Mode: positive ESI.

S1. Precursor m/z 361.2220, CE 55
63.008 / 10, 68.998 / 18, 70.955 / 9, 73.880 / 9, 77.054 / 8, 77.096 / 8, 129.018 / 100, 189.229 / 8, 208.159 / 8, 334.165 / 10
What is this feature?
Likely Tributyl citrate, CCCCOC(=O)CC(O)(CC(=O)OCCCC)C(=O)OCCCC or a close isomer (C18H32O7, [M+H]+). Class: Carboxylic acids and derivatives. Estimated probability 0.88. tR 27 s.
Structure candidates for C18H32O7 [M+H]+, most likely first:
Tributyl citrate, CCCCOC(=O)CC(O)(CC(=O)OCCCC)C(=O)OCCCC, p=0.39
tris(2-methylpropyl) 2-hydroxypropane-1,2,3-tricarboxylate, CC(C)COC(=O)CC(O)(CC(=O)OCC(C)C)C(=O)OCC(C)C, p=0.10
CCCCCOC(=O)CC(O)(CC(=O)OCCCCC)C(=O)OCC, p=0.05
CCCCCOC(=O)CC(O)(CC(=O)OCC)C(=O)OCCCCC, p=0.05
other, p=0.41
Assigned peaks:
63.008 CH3O3+
68.998 C3HO2+
129.018 C5H5O4+

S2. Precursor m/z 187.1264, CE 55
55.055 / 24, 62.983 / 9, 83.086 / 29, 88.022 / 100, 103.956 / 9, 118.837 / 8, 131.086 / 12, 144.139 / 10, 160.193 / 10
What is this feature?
Likely 3-cyclohexyl-1,1-dimethylthiourea, CN(C)C(=S)NC1CCCCC1 (C9H18N2S, [M+H]+). Estimated probability 0.74. tR 25 s.
Structure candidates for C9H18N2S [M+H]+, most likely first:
3-cyclohexyl-1,1-dimethylthiourea, CN(C)C(=S)NC1CCCCC1, p=0.74
other, p=0.26
Assigned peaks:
55.055 C4H7+
83.086 C6H11+ from *C1CCCCC1
88.022 C3H6NS+ (loss of C6H13N)

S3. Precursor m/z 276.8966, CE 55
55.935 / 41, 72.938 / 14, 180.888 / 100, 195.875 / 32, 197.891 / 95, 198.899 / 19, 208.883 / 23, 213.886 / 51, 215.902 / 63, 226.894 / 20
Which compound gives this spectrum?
Likely inorganic or metal-containing ion. Estimated probability 0.80. tR 33 s.

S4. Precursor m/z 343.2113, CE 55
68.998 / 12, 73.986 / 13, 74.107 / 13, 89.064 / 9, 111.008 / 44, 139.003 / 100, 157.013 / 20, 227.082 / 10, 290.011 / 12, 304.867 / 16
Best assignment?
Ion C18H31O6+, likely [M+H]+ of C18H30O6; structure open. Estimated probability 0.87. tR 25 s.
Structure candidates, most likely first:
tributyl (Z)-prop-1-ene-1,2,3-tricarboxylate, CCCCOC(=O)C=C(CC(=O)OCCCC)C(=O)OCCCC as [M+H]+, p=0.18
Tributyl citrate, CCCCOC(=O)CC(O)(CC(=O)OCCCC)C(=O)OCCCC as [M+H-H2O]+, p=0.06
tributyl cyclopropane-1,2,3-tricarboxylate, CCCCOC(=O)C1C(C(=O)OCCCC)C1C(=O)OCCCC as [M+H]+, p=0.03
other, p=0.73
Assigned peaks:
68.998 C3HO2+
111.008 C5H3O3+
157.013 C6H5O5+

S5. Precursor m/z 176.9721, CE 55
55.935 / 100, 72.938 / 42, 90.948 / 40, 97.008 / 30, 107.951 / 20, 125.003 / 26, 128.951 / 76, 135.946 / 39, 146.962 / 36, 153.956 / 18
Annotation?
Likely inorganic or metal-containing ion. Estimated probability 0.80. tR 34 s.

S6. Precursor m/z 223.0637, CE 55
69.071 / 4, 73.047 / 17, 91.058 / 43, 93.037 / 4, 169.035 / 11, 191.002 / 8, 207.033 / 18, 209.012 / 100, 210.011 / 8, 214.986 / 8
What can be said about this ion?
Likely metal adduct ion. Estimated probability 0.55. tR 22 s.

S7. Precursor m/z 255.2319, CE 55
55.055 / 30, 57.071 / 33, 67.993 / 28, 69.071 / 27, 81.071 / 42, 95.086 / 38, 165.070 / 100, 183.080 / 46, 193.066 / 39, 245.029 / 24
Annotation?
Tentative composition C16H31O2+. Some main peaks are unassigned, so the spectrum may be mixed. The spectrum may be mixed. tR 26 s.

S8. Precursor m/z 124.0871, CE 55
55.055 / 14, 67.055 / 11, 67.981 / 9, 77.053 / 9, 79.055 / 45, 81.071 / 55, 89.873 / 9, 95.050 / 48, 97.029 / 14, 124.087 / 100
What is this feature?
Ion C6H10N3+, likely [M+H]+ of C6H9N3; structure open. tR 31 s.

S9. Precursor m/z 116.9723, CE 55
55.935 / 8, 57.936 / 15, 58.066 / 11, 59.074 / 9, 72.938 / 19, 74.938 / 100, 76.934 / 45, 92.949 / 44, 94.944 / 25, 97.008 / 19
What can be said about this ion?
Likely inorganic or metal-containing ion. Estimated probability 0.80. tR 34 s.

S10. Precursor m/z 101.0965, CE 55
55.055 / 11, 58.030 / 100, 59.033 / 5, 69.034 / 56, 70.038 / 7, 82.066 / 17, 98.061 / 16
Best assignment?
No formula scored well. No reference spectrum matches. The spectrum may be mixed. tR 27 s.

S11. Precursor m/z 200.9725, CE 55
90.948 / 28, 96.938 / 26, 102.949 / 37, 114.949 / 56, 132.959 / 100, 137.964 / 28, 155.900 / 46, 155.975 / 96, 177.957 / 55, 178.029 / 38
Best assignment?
Likely inorganic or metal-containing ion. Estimated probability 0.80. tR 34 s.

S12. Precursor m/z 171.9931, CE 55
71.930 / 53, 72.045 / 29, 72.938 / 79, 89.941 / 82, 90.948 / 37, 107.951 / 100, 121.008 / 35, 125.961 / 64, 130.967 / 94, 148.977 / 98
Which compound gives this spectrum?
Probably not a sample metabolite as such: iron adduct ion, FeC4H8N2O2+. This scan alone may not settle the call. Estimated probability 0.88. tR 33 s.

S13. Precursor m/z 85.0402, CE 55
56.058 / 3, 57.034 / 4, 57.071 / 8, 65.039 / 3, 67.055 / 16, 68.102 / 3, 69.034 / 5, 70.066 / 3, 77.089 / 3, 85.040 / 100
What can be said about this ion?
No formula scored well. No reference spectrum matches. tR 31 s.

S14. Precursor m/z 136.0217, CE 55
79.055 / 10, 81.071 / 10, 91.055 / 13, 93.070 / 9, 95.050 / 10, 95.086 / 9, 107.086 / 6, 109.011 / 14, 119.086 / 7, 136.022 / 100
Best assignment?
Tentative composition C7H6NS+. tR 31 s.

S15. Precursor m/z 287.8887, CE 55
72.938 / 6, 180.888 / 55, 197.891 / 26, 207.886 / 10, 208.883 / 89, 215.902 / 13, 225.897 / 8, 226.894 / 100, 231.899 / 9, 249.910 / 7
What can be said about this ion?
Likely inorganic or metal-containing ion. Estimated probability 0.80. tR 33 s.

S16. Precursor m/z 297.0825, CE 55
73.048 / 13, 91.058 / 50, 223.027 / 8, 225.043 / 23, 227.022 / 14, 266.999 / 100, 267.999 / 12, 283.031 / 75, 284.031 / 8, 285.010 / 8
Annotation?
Likely siloxane background ion. Estimated probability 0.95. tR 23 s.

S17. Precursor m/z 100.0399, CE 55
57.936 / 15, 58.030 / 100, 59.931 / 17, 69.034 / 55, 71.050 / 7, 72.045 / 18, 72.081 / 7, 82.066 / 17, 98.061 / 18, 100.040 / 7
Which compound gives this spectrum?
Precursor loses C2H2O to 58.030. Low-mass fragments fit 72.045 C3H6NO+, 69.034 C4H5O+. No formula scored well. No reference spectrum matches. The spectrum may be mixed. tR 33 s.

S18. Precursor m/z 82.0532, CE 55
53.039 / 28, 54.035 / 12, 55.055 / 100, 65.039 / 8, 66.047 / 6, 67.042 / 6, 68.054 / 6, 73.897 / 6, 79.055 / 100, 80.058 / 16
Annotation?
No formula scored well. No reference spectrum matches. tR 32 s.

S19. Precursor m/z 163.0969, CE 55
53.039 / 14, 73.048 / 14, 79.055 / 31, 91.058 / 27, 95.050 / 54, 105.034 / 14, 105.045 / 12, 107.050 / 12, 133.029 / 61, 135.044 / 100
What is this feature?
Low-mass fragments fit 105.045 C6H5N2+. No formula scored well. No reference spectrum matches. The spectrum may be mixed. tR 21 s.

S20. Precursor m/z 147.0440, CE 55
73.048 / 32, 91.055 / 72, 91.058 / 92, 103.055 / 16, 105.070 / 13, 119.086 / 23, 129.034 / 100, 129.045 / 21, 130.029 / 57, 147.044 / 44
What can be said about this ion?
The ion is C9H7O2+. tR 24 s.

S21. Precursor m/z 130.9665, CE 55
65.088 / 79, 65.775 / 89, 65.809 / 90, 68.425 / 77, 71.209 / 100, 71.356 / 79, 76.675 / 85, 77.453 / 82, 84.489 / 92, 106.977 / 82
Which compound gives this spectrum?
Likely inorganic or metal-containing ion. This scan alone may not settle the call. Estimated probability 0.78. tR 33 s.

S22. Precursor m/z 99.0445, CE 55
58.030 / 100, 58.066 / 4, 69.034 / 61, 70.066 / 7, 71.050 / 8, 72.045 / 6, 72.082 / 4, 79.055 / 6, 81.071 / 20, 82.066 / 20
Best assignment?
Precursor loses CH2O to 69.034. Low-mass fragments fit 71.050 C4H7O+, 69.034 C4H5O+. No formula scored well. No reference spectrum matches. The spectrum may be mixed. tR 30 s.

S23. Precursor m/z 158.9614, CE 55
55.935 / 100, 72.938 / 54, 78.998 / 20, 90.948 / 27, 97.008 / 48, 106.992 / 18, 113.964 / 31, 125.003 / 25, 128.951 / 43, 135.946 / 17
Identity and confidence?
Likely inorganic or metal-containing ion. Estimated probability 0.80. tR 33 s.

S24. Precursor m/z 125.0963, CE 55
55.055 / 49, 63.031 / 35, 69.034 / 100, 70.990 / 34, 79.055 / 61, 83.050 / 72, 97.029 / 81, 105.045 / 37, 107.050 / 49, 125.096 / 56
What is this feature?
The ion is C8H13O+. This scan alone may not settle the call. The spectrum may be mixed. tR 30 s.

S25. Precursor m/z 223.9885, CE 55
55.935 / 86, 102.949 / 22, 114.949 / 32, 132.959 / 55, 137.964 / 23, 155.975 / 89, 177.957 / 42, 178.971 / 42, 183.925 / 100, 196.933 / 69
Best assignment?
Likely inorganic or metal-containing ion. Estimated probability 0.80. tR 34 s.

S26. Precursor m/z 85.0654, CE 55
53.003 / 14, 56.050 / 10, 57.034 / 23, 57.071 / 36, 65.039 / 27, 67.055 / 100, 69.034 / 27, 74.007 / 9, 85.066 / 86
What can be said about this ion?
Ion C5H9O+, likely [M+H]+ of C5H8O; structure open. Estimated probability 0.76. tR 29 s.
Structure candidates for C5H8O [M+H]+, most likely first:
2-Pentenal, CCC=CC=O, p=0.32
2-methylbicyclo[1.1.0]butan-1-ol, CC1C2CC12O, p=0.08
Ethyl vinyl ketone, C=CC(=O)CC, p=0.07
pent-3-en-2-one, CC=CC(C)=O, p=0.06
3-Methyl-2-butenal, CC(C)=CC=O, p=0.06
other, p=0.41
Assigned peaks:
57.034 C3H5O+ (loss of C2H4)
57.071 C4H9+ (loss of CO)
67.055 C5H7+ (loss of H2O)
69.034 C4H5O+ (loss of CH4)
85.066 C5H9O+ (precursor)

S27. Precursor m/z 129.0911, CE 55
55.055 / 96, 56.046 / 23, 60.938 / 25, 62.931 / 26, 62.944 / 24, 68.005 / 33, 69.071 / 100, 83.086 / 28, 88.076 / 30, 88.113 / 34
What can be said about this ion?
Ion C7H13O2+, likely [M+H]+ of C7H12O2; structure open. Estimated probability 0.77. The spectrum may be mixed. tR 29 s.
Structure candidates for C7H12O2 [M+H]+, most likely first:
4-Penten-1-yl acetate, C=CCCCOC(C)=O, p=0.35
Methyl (Z)-3-hexenoate, CCC=CCC(=O)OC, p=0.07
alpha-Emgbl, CCC1(C)CCOC1=O, p=0.05
other, p=0.53
Assigned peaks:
55.055 C4H7+ (loss of C3H6O2)
69.071 C5H9+ (loss of C2H4O2)
83.086 C6H11+ (loss of CH2O2)

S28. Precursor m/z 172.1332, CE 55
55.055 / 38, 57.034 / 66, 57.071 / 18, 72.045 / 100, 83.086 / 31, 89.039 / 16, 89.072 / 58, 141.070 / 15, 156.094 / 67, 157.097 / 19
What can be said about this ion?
Ion C9H18NO2+, likely [M+H]+ of C9H17NO2; structure open. Estimated probability 0.71. tR 26 s.
Assigned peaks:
55.055 C4H7+
57.034 C3H5O+
57.071 C4H9+
72.045 C3H6NO+
83.086 C6H11+ (loss of C3H7NO2)
89.039 C7H5+ (loss of C2H13NO2)

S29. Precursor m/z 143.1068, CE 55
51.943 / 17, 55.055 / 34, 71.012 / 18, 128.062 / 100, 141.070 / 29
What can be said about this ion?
Tentative composition C8H15O2+. Some main peaks are unassigned, so the spectrum may be mixed. tR 24 s.

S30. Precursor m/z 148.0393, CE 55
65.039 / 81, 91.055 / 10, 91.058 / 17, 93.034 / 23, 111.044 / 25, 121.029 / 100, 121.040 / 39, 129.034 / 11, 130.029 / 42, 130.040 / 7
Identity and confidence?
Precursor loses H2O to 130.029, HCN to 121.029. Low-mass fragments fit 93.034 C6H5O+. No formula scored well. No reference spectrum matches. tR 22 s.

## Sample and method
Source: Bacteroides fragilis
Acquired on: Thermo Q-Exactive HF
Time: 24 h
Strain: ATCC 25285
Material: microbial cells
Method: Fmoc-derivatization-LC-HRMS
Treatment: 13C-labelled inulin tracer
Dataset: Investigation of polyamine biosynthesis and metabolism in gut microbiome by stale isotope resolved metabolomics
